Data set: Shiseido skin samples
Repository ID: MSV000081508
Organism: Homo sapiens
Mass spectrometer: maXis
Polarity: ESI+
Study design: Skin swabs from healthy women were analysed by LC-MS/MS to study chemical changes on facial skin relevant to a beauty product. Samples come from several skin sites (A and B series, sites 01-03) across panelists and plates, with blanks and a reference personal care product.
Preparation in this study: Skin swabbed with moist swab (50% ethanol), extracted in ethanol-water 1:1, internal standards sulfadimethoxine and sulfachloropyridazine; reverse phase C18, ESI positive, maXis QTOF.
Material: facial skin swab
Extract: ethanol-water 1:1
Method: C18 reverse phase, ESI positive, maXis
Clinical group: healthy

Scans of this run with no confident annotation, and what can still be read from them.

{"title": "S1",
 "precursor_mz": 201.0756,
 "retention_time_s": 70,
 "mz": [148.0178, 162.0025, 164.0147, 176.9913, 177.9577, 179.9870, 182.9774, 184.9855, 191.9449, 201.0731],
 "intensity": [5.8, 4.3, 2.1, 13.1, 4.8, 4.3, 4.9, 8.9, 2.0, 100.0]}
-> Likely inorganic or metal-containing ion. A better scan would help confirm this. (p = 0.70)

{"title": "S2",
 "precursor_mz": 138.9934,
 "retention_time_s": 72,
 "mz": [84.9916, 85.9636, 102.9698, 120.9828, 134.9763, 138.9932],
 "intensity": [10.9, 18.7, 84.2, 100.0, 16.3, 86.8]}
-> Probably not a sample metabolite as such: calcium adduct ion, CaCH7O5+. A better scan would help confirm this. (p = 0.82)

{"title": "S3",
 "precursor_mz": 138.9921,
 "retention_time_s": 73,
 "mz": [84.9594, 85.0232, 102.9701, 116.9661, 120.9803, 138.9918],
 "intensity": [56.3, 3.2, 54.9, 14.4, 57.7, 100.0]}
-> Probably not a sample metabolite as such: calcium adduct ion, CaCH7O5+. (p = 0.79)

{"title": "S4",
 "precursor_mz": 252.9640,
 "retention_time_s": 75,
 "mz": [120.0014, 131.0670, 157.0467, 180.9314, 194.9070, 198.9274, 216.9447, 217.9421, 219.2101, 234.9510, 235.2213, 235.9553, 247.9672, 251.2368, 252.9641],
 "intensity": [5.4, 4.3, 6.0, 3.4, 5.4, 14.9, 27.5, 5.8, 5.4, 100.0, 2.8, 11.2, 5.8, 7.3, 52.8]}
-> Likely inorganic or metal-containing ion. (p = 0.80)

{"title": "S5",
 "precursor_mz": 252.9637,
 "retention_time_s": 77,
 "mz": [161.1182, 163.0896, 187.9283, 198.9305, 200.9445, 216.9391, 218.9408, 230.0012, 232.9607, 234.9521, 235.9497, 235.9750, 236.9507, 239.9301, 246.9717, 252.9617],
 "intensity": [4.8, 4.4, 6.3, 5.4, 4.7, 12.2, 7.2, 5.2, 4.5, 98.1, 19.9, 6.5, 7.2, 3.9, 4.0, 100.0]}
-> Likely inorganic or metal-containing ion. (p = 0.80)

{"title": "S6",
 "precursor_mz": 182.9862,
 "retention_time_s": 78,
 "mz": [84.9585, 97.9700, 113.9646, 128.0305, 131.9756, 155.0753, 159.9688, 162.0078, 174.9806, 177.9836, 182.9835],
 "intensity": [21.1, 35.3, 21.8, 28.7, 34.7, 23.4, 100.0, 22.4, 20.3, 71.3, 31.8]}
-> Likely inorganic or metal-containing ion. (p = 0.80)

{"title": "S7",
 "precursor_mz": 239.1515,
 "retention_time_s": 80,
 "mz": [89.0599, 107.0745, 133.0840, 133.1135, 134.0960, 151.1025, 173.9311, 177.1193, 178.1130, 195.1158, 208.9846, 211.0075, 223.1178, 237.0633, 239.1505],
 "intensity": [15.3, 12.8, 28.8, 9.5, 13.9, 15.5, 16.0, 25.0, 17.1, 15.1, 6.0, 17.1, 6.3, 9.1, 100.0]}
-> Tentative composition C10H23O6+. A better scan would help confirm this. Much of the strong signal is not assigned to this ion.

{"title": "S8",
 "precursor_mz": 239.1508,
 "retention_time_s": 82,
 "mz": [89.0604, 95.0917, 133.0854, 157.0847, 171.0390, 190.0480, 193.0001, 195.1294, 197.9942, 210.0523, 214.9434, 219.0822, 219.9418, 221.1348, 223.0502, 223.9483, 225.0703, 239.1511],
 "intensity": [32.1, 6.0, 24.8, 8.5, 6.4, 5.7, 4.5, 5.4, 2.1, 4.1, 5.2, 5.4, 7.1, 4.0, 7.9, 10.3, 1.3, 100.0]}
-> The ion is C10H23O6+. A better scan would help confirm this.

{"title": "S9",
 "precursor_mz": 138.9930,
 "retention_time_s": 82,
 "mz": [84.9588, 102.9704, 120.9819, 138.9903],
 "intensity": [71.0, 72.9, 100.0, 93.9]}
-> Probably not a sample metabolite as such: calcium adduct ion, CaCH7O5+. (p = 0.79)

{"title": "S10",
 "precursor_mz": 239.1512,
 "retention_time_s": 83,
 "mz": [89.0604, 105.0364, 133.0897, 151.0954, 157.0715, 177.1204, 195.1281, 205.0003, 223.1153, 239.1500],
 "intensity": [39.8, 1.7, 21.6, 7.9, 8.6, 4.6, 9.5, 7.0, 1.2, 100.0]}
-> The ion is C10H23O6+. A better scan would help confirm this.

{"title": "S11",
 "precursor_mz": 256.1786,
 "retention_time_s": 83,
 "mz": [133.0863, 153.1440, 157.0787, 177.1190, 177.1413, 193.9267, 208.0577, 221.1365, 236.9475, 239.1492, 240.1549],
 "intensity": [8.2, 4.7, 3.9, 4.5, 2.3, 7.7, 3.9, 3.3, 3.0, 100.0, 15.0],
 "ion": ["C6H13O3+", "", "", "", "", "", "", "", "", "C10H23O6+ (NH3 lost)", ""]}
-> Likely pentaethylene glycol, OCCOCCOCCOCCOCCO (C10H22O6, [M+NH4]+). A better scan would help confirm this. (p = 0.75).
Structure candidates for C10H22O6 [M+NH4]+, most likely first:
- pentaethylene glycol, OCCOCCOCCOCCOCCO: 0.75
- not listed: 0.25

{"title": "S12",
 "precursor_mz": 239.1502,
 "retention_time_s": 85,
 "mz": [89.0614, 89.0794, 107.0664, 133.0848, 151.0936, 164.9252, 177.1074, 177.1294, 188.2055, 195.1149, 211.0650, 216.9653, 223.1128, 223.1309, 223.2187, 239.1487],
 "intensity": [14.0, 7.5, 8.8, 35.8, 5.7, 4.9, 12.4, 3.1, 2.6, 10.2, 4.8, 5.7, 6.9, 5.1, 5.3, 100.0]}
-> The ion is C10H23O6+. A better scan would help confirm this.

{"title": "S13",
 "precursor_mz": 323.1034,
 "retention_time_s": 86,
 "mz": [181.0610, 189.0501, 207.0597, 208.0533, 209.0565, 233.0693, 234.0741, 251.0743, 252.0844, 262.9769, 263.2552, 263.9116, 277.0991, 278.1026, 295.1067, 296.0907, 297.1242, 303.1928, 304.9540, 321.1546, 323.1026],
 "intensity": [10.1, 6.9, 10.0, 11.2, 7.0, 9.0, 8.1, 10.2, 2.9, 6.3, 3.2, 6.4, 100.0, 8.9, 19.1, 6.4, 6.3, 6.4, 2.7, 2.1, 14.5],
 "ion": ["C8H9N2O3+", "", "", "", "C9H9N2O4+", "C15H9N2O+ (C3H6O3 lost)", "C12H12NO4+ (C6H3N lost)", "", "", "", "", "", "C17H13N2O2+ (CH2O2 lost)", "", "C17H15N2O3+ (CO lost)", "C17H14NO4+ (HCN lost)", "", "", "", "", "C18H15N2O4+ (precursor)"]}
-> Tentative composition C18H15N2O4+. A better scan would help confirm this. (p = 0.71).
Structure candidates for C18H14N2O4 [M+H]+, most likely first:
- CC(C(=O)O)N1C(=O)c2ccccc2N2C(=O)c3ccccc3C21 (in silico): 0.12
- not listed: 0.88

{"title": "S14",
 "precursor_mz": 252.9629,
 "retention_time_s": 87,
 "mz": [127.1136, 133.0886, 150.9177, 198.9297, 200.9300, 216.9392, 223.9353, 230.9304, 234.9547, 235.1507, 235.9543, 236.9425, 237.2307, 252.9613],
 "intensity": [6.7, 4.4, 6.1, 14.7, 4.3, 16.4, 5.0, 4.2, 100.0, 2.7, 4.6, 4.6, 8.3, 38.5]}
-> Likely inorganic or metal-containing ion. (p = 0.80)

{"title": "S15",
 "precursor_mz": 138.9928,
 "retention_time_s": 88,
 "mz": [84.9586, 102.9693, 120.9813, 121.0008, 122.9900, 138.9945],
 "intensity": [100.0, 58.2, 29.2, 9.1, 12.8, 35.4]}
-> Probably not a sample metabolite as such: calcium adduct ion, CaCH7O5+. (p = 0.79)

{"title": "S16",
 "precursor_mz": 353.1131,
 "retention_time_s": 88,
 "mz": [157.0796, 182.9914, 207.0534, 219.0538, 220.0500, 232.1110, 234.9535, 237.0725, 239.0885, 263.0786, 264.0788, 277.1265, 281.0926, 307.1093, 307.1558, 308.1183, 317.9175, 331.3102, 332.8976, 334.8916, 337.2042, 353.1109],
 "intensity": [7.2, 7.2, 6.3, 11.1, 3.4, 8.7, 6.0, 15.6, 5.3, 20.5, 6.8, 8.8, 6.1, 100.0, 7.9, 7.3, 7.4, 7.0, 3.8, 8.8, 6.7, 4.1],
 "ion": ["", "", "", "", "", "C17H14N+", "", "", "", "", "", "", "C16H13N2O3+ (C3H4O2 lost)", "C18H15N2O3+ (CH2O2 lost)", "", "", "", "", "", "", "", "C19H17N2O5+ (precursor)"]}
-> Tentative composition C19H17N2O5+. A better scan would help confirm this. (p = 0.73)
